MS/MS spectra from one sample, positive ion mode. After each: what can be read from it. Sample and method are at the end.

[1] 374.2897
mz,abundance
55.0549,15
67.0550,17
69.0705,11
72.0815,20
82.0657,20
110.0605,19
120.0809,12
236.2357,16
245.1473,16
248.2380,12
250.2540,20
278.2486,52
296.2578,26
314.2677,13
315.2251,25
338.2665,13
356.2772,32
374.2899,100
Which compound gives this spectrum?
Composition C20H40NO5+; not identified further. Energy setting: 27.5.

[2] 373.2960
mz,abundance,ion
70.0658,4,
72.0815,100,C4H10N+
97.0653,4,
98.0843,11,
105.0703,9,C8H9+
120.0808,22,C8H10N+
125.0956,3,
130.0734,5,
153.0893,28,C7H11N3O+•
188.1432,17,C13H18N+
216.1499,10,C13H18N3+
225.0264,3,
244.1443,65,C14H18N3O+
282.8293,3,
286.2273,21,
314.2223,74,
358.0309,3,
373.2957,12,C22H37N4O+ (precursor)
Which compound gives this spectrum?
Ion formula probably C22H37N4O+. Energy setting: 27.5.

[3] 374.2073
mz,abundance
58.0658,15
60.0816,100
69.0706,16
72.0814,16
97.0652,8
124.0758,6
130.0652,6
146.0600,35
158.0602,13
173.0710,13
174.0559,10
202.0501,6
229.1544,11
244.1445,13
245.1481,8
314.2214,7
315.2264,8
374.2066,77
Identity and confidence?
Low-mass fragments fit 146.0600 C9H8NO+, 130.0652 C9H8N+, 124.0758 C7H10NO+, 97.0652 C6H9O+, 72.0814 C4H10N+. Energy setting: 27.5.

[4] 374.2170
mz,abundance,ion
60.0813,4,C3H10N+
69.0341,4,C4H5O+
69.0706,5,C5H9+
72.0814,8,C4H10N+
81.0342,7,C5H5O+
84.0447,8,C4H6NO+
96.0449,24,C5H6NO+
97.0289,5,C5H5O2+
98.0605,11,C5H8NO+
126.0551,18,C6H8NO2+
138.0549,100,C7H8NO2+
144.0656,16,C6H10NO3+
168.0657,14,C8H10NO3+
186.0764,15,C8H12NO4+
245.1476,8,
270.2069,5,C15H28NO3+
271.2097,15,
315.2276,6,
Identity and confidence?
C18H32NO7+; most likely C18H31NO7 as [M+H]+. No structure assigned. Energy setting: 27.5.

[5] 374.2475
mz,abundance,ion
72.0815,15,C4H10N+
91.0547,61,C7H7+
105.0702,4,
114.1280,5,C7H16N+
119.0858,16,C9H11+
120.0809,4,C8H10N+
135.0808,5,C9H11O+
137.0960,20,C9H13O+
153.0901,6,
161.0962,6,C11H13O+
177.1274,100,C12H17O+
198.1277,44,C14H16N+
244.1447,13,
245.1478,10,
287.2311,5,
314.2248,4,
315.2260,10,
374.2477,21,C26H32NO+ (precursor)
Which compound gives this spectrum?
C26H32NO+; most likely C26H31NO as [M+H]+. No structure assigned. Energy setting: 27.5.

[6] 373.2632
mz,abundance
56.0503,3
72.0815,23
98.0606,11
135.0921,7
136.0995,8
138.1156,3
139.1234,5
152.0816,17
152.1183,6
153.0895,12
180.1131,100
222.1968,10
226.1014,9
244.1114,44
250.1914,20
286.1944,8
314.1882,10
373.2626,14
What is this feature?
Ranked ion formulas (unconfirmed): C18H37N4O2S+ 0.23. Low-mass fragments fit 152.1183 C8H14N3+, 152.0816 C7H10N3O+, 139.1234 C8H15N2+, 135.0921 C8H11N2+, 98.0606 C5H8NO+. Energy setting: 27.5.

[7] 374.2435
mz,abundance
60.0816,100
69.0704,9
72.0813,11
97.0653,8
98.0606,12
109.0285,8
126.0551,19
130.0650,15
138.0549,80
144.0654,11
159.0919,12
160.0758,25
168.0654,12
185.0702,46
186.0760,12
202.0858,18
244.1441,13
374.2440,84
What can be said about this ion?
Low-mass fragments fit 168.0654 C8H10NO3+, 159.0919 C10H11N2+, 144.0654 C6H10NO3+, 138.0549 C7H8NO2+, 130.0650 C9H8N+, 126.0551 C6H8NO2+, 109.0285 C6H5O2+, 98.0606 C5H8NO+, 97.0653 C6H9O+, 72.0813 C4H10N+, 69.0704 C5H9+. Energy setting: 27.5.

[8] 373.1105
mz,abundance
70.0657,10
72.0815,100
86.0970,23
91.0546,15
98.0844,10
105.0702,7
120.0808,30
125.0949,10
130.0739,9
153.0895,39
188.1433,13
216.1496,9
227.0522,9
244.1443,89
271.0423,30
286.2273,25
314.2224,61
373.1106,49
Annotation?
Low-mass fragments fit 120.0808 C8H10N+, 105.0702 C8H9+, 91.0546 C7H7+, 86.0970 C5H12N+, 72.0815 C4H10N+, 70.0657 C4H8N+. Often a marker: 120.0808 (phenylalanine immonium), 86.0970 (leucine or isoleucine immonium); isomers are possible. Energy setting: 27.5.

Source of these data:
Study organism: Physcomitrium patens
Instrument: Q Exactive
Project: Reference metabolome of Physcomitrium patens, several tissues, redundant spectra removed
